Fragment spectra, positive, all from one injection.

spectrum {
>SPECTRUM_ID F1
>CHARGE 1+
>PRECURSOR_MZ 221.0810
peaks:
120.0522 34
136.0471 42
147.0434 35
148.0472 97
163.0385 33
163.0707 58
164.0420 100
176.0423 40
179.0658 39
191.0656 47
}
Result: The ion is C12H13O4+. May be an in-source fragment. Some main peaks are unassigned, so the spectrum may be mixed. Eluted at 9.0 min.

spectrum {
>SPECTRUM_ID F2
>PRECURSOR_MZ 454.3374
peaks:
89.0593 93 (C4H9O2+)
90.0627 16
133.0856 46 (C6H13O3+)
134.0885 11
135.0911 5
177.1125 6 (C8H17O4+)
187.0364 100
188.0398 44
284.2122 5
355.1719 5
}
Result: Tentative composition C22H48NO8+. This spectrum alone may not be enough to confirm it. Eluted at 15.3 min.

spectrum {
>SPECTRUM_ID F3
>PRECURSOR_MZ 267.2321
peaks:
57.0696 36 (C4H9+)
67.0538 27 (C5H7+)
71.0852 83 (C5H11+)
81.0694 46 (C6H9+)
93.0694 42 (C7H9+)
95.0851 40 (C7H11+)
98.9837 100
192.9108 43
210.9214 26
220.9055 31
}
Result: Tentative composition C17H31O2+. Eluted at 12.7 min.

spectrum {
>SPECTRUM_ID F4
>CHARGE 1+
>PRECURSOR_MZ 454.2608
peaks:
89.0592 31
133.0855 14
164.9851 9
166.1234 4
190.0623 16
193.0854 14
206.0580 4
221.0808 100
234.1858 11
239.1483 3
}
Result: By mass alone: 133.0855 C6H13O3+, 89.0592 C4H9O2+. Eluted at 13.8 min.

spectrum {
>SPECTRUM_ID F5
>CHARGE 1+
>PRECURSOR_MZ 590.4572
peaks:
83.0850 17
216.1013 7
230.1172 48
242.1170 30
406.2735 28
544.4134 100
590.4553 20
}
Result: Formula candidates: C39H60NO3+ (84% of fragment height). Under C39H60NO3+: fragments: 544.4134 C37H54NO2+, 406.2735 C27H36NO2+, 242.1170 C15H16NO2+, 230.1172 C14H16NO2+, 216.1013 C13H14NO2+, 83.0850 C6H11+. Losses from the precursor: C2H6O to 544.4134. Eluted at 13.7 min.

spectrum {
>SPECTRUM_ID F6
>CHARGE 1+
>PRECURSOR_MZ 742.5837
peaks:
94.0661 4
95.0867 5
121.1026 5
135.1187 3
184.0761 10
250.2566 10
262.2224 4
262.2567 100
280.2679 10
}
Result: Tentative composition C42H80NO9+. Some main peaks are unassigned, so the spectrum may be mixed. Eluted at 15.6 min.

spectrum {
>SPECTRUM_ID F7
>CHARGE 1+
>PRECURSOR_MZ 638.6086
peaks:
283.2635 92 (C18H35O2+)
310.3111 12
311.2947 100 (C20H39O2+)
}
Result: Tentative composition C40H80NO4+. Eluted at 15.7 min.

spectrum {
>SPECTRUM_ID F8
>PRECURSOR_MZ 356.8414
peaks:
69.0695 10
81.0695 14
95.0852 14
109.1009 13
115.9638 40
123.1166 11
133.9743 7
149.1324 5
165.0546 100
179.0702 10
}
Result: By mass alone: 123.1166 C9H15+, 109.1009 C8H13+, 95.0852 C7H11+, 81.0695 C6H9+, 69.0695 C5H9+. Eluted at 14.7 min.

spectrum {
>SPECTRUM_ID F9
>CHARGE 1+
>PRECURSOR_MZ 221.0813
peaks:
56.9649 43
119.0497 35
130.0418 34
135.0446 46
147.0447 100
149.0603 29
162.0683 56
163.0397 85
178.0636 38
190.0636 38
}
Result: No confident match or formula. Eluted at 11.6 min.

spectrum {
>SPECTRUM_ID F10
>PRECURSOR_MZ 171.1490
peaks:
55.0540 41 (C4H7+)
72.0440 100 (C3H6NO+ loss of C6H13N)
80.8881 3
83.0851 21 (C6H11+ loss of C3H8N2O)
88.9524 7
89.0704 22 (C3H9N2O+ loss of C6H10)
94.0604 5
}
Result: Ion C9H19N2O+, likely [M+H]+ of C9H18N2O; structure open. Eluted at 14.6 min.
Possible structures for C9H18N2O [M+H]+ (probability): 3-Cyclohexyl-1,1-dimethylurea, CN(C)C(=O)NC1CCCCC1 (27%); other (73%)

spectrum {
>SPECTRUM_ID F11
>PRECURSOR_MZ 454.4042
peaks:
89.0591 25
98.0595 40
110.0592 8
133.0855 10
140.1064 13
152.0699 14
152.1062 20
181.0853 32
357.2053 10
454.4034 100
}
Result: By mass alone: 140.1064 C8H14NO+, 133.0855 C6H13O3+, 98.0595 C5H8NO+, 89.0591 C4H9O2+. Eluted at 13.4 min.

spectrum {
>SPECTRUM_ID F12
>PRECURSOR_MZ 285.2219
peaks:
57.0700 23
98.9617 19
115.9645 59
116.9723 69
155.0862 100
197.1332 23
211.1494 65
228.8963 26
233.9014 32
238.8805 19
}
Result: The ion is C20H29O+. This ion alone may not settle the call. Some main peaks are unassigned, so the spectrum may be mixed. Eluted at 11.6 min.

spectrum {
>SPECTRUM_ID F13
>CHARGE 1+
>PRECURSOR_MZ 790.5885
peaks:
87.0435 16 (C4H7O2+)
89.0593 100 (C4H9O2+)
133.0857 52 (C6H13O3+)
134.1051 8
290.2855 12
}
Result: Tentative composition C39H84NO14+. Eluted at 15.3 min.
Possible structures for C39H80O14 [M+NH4]+ (probability): CCCCCCCCCCCCCOCCOCCOCCOCCOCCOCCOCCOCCOCCOCCOCCOCCOCCO (47%); other (53%)

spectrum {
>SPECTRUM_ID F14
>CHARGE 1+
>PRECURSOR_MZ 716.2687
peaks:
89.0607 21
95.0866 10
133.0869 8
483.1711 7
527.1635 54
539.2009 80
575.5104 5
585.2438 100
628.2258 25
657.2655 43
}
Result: Formula candidates: C32H47NO15P+ (64% of fragment height). Eluted at 13.4 min.

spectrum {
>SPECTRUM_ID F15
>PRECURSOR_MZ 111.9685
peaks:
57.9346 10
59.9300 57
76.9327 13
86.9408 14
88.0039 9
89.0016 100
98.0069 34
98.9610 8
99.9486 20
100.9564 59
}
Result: Likely inorganic or metal-containing ion. Eluted at 11.7 min.

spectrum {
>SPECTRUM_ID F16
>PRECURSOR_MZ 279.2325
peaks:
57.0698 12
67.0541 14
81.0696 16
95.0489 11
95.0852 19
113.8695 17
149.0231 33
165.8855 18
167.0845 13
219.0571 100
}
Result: The ion is C18H31O2+. Some main peaks are unassigned, so the spectrum may be mixed. Eluted at 11.6 min.

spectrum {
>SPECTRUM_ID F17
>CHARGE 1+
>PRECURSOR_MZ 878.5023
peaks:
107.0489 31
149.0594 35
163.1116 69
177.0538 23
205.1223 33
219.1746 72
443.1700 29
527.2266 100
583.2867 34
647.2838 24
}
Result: By mass alone: 163.1116 C11H15O+, 107.0489 C7H7O+. Eluted at 15.2 min.

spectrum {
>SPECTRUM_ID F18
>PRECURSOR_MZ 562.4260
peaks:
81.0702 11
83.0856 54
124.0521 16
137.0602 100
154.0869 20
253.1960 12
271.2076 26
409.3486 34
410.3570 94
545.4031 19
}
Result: By mass alone: 83.0856 C6H11+, 81.0702 C6H9+. Eluted at 13.5 min.

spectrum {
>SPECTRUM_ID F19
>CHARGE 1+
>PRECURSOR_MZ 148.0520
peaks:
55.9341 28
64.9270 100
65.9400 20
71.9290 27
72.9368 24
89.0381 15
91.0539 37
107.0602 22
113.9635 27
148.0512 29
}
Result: By mass alone: 91.0539 C7H7+, 89.0381 C7H5+. Eluted at 10.2 min.

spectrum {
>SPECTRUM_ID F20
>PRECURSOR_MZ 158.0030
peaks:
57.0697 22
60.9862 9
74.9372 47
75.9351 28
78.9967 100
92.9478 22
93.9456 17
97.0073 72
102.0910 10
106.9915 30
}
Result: Not annotated. Eluted at 9.6 min.

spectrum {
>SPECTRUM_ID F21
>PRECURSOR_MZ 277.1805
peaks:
57.0696 79 (C4H9+)
119.0484 3
147.0436 100 (C9H7O2+)
165.0546 12 (C9H9O3+)
203.1062 6 (C13H15O2+ loss of C4H10O)
}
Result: [M+H]+ of C17H24O3; best candidate, uncertain: 3,5-Di-tert-butyl-4-hydroxycinnamic acid, (E)-, CC(C)(C)c1cc(C=CC(=O)O)cc(C(C)(C)C)c1O. Eluted at 11.0 min.
Possible structures for C17H24O3 [M+H]+ (probability): 3,5-Di-tert-butyl-4-hydroxycinnamic acid, (E)-, CC(C)(C)c1cc(C=CC(=O)O)cc(C(C)(C)C)c1O (68%); other (32%)

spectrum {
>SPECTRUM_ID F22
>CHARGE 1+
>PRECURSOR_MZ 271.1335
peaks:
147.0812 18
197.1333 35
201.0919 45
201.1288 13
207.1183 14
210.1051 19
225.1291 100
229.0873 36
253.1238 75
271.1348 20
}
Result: Losses from the precursor: C2H2O3 to 197.1333. Eluted at 10.4 min.

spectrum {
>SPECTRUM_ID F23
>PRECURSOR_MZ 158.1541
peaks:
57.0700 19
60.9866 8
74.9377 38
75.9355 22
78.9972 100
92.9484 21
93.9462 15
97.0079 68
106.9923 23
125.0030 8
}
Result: Tentative composition C9H20NO+. Some main peaks are unassigned, so the spectrum may be mixed. Eluted at 9.6 min.

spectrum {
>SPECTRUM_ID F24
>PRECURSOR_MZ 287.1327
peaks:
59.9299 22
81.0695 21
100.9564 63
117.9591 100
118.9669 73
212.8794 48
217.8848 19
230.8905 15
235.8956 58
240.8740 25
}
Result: By mass alone: 81.0695 C6H9+. Eluted at 12.7 min.

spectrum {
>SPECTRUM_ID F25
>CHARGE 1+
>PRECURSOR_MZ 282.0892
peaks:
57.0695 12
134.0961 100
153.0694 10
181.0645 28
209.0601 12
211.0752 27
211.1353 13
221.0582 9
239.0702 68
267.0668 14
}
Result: Formula candidates: C14H17ClNO3+ (72% of fragment height); C13H17NO4P+ (72% of fragment height). By mass alone: 134.0961 C9H12N+, 57.0695 C4H9+. Eluted at 9.9 min.

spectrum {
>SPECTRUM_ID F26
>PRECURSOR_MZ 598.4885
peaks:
87.0437 11 (C4H7O2+)
89.0593 100
90.0627 6
101.9017 4
129.1082 3
133.0856 44
134.0887 4
177.1131 6
242.1702 4
290.2275 4
}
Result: Tentatively CCCCCCCCCCCCCCCOCCOCCOCCOCCOCCOCCOCCOCCO or a related isomer (C31H64O9, [M+NH4]+). Eluted at 14.3 min.
Possible structures for C31H64O9 [M+NH4]+ (probability): CCCCCCCCCCCCCCCOCCOCCOCCOCCOCCOCCOCCOCCO (53%); CC(C)CCCC(C)CCCC(C)CCOCCOCCOCCOCCOCCOCCOCCOCCO (4%); other (43%)

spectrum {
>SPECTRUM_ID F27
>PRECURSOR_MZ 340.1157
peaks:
129.0695 10 (C10H9+)
135.0439 44 (C8H7O2+)
136.0518 38 (C8H8O2+•)
144.0568 10
157.0647 12 (C11H9O+)
173.0595 100 (C11H9O2+)
174.0678 17 (C11H10O2+•)
186.0673 10 (C12H10O2+•)
187.0755 23 (C12H11O2+)
204.0782 11 (C13H11NNa+)
}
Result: Tentative composition C17H19NNaO5+. This ion alone may not settle the call. Eluted at 8.6 min.

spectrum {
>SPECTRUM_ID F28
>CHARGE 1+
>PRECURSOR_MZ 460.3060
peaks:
81.0700 88 (C6H9+)
93.0700 17 (C7H9+)
95.0857 100 (C7H11+)
111.0443 15 (C6H7O2+)
119.0859 23 (C9H11+)
135.0807 19 (C9H11O+)
177.0553 19
193.1236 14
261.1864 95
273.1501 14
}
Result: Ion C27H42NO5+, likely [M+NH4]+ of C27H38O5; structure open. Eluted at 8.8 min.

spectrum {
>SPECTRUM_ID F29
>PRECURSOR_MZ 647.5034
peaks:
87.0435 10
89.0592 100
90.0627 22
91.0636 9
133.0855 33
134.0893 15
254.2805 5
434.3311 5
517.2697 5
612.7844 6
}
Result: By mass alone: 133.0855 C6H13O3+, 89.0592 C4H9O2+, 87.0435 C4H7O2+. Eluted at 13.5 min.

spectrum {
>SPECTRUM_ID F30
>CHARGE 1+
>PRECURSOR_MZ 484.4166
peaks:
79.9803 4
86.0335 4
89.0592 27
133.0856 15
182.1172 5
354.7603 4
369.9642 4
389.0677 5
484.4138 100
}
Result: By mass alone: 133.0856 C6H13O3+, 89.0592 C4H9O2+. Eluted at 13.4 min.

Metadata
Sample origin: Piper fimbriulatum
Method: Orbitrap ID-X, LC-MS/MS
Dataset: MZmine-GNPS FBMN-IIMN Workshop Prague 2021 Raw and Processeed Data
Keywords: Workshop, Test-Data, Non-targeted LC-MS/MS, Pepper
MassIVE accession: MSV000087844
